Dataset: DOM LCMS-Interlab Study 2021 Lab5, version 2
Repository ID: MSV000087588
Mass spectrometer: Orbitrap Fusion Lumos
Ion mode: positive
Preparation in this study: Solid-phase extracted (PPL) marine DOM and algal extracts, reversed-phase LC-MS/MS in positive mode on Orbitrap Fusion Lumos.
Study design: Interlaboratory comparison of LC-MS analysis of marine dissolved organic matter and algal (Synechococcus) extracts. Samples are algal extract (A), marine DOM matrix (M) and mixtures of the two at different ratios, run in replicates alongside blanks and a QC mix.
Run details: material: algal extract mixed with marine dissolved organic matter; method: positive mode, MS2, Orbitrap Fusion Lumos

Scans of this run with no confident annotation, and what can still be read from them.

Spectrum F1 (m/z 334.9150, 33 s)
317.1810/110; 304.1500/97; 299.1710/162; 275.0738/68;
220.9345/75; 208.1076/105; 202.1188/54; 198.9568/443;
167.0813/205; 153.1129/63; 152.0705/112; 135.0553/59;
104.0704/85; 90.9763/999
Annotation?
Likely inorganic or metal-containing ion. This scan alone may not settle the call.

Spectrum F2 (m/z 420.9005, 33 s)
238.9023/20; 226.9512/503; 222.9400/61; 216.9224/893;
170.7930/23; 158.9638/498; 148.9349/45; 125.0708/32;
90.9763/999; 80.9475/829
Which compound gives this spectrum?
Likely inorganic or metal-containing ion.

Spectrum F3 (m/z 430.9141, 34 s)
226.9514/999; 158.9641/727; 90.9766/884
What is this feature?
Likely inorganic or metal-containing ion.

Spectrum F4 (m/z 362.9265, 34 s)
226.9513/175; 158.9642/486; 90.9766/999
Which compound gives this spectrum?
Likely inorganic or metal-containing ion.

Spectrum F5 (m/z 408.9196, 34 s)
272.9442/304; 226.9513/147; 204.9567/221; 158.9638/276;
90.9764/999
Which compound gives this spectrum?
Likely inorganic or metal-containing ion.

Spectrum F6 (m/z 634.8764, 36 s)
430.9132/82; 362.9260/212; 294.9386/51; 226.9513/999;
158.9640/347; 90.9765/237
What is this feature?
Likely inorganic or metal-containing ion.

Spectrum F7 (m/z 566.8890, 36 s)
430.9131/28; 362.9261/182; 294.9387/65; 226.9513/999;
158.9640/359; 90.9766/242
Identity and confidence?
Likely inorganic or metal-containing ion.

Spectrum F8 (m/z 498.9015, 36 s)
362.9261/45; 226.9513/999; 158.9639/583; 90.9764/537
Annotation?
Reads as salt cluster ion (C7H3O10F6Na6+).
